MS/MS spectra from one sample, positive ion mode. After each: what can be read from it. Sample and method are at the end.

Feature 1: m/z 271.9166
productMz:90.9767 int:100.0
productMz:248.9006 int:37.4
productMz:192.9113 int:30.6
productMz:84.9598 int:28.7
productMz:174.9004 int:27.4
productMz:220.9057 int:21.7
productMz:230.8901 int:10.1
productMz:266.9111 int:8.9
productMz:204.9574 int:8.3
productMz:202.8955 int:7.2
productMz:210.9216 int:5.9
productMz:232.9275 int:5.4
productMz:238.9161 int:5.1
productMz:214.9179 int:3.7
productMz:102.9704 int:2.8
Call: Likely inorganic or metal-containing ion. Estimated probability 0.80. tR 0.2 min.

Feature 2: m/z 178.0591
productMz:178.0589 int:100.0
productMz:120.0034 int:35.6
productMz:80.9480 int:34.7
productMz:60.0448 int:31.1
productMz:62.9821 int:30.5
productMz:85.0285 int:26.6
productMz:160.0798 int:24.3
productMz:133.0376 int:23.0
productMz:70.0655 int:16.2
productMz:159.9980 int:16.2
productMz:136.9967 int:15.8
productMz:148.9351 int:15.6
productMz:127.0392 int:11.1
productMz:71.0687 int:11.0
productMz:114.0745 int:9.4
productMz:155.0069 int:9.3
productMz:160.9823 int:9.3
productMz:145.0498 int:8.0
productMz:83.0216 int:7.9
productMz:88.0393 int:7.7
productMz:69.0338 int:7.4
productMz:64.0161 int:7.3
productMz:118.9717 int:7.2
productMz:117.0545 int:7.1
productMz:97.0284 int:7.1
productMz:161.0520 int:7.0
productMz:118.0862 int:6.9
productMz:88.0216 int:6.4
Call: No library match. No formula scored well. Mass differences fit CH3NO to 133.0376. By mass alone: 85.0285 C4H5O2+, 70.0655 C4H8N+, 60.0448 C2H6NO+. Possible markers: 70.0655 (proline immonium). tR 0.3 min.

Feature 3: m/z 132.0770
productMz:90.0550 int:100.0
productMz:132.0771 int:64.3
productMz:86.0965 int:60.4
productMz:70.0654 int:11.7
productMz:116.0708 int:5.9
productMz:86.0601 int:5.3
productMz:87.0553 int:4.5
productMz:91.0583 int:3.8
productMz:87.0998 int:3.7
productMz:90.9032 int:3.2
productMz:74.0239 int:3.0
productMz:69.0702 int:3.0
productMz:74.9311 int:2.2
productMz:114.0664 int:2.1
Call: Fragments: 90.0550 C3H8NO2+, 87.0553 C3H7N2O+. Likely Creatine, CN(CC(=O)O)C(=N)N (C4H9N3O2, [M+H]+). Estimated probability 0.89. tR 0.3 min.
Possible structures for C4H9N3O2 [M+H]+ (probability): Creatine, CN(CC(=O)O)C(=N)N 89% | other 11%

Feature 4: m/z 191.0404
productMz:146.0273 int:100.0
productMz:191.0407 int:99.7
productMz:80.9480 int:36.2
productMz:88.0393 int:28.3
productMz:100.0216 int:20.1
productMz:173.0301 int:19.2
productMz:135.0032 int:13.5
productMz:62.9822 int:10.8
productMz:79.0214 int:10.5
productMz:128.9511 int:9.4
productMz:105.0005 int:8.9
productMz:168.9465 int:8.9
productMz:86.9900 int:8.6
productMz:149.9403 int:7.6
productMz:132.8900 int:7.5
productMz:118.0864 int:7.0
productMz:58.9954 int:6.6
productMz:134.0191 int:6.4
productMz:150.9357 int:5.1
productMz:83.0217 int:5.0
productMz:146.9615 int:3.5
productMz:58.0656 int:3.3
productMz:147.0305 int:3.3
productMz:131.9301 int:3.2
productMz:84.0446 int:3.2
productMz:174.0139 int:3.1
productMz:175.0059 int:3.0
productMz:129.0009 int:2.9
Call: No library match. No formula scored well. Mass differences fit H2O to 173.0301. tR 0.3 min.

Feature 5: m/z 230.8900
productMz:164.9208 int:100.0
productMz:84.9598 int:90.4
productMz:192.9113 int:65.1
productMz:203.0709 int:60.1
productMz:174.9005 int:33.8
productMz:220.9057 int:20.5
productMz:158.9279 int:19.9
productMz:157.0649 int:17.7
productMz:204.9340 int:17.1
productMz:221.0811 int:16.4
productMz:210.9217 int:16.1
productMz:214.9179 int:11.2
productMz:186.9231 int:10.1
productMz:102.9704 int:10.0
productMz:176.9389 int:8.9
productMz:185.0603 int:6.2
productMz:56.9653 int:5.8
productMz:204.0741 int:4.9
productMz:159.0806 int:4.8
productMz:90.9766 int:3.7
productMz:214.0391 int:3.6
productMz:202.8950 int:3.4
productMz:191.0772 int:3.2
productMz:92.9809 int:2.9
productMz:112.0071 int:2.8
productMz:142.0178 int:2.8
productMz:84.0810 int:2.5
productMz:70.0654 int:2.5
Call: Likely inorganic or metal-containing ion. Estimated probability 0.80. tR 0.2 min.

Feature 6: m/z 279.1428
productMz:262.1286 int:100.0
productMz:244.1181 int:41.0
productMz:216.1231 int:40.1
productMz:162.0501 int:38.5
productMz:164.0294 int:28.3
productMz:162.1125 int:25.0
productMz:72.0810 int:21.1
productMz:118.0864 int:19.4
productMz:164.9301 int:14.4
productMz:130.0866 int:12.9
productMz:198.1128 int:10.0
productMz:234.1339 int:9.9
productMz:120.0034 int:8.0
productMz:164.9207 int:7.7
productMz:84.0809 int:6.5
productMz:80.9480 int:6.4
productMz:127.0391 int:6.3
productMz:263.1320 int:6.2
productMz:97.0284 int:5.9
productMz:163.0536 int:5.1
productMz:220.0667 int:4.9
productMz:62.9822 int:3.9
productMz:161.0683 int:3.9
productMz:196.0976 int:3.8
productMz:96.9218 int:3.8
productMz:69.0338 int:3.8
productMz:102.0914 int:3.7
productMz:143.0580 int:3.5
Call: Tentative composition C11H20N4NaO3+. Another ion of the same compound would help confirm this. tR 0.3 min.

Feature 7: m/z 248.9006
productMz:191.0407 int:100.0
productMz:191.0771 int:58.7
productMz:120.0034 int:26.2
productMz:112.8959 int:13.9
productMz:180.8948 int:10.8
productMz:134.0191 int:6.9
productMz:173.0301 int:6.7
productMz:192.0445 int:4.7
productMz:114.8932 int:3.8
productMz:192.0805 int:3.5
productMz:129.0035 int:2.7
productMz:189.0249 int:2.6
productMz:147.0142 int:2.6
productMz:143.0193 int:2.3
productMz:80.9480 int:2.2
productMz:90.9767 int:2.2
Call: Likely inorganic or metal-containing ion. A better scan would help confirm this. Estimated probability 0.78. tR 0.2 min.

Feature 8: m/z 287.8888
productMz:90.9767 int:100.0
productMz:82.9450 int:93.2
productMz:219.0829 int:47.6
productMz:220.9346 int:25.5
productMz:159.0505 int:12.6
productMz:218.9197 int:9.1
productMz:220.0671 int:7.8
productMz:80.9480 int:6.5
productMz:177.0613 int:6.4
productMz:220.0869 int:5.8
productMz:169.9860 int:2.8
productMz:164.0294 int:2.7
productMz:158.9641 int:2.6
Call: Likely inorganic or metal-containing ion. Estimated probability 0.80. tR 0.2 min.

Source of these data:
Source: Homo sapiens
Instrument: Q Exactive
Study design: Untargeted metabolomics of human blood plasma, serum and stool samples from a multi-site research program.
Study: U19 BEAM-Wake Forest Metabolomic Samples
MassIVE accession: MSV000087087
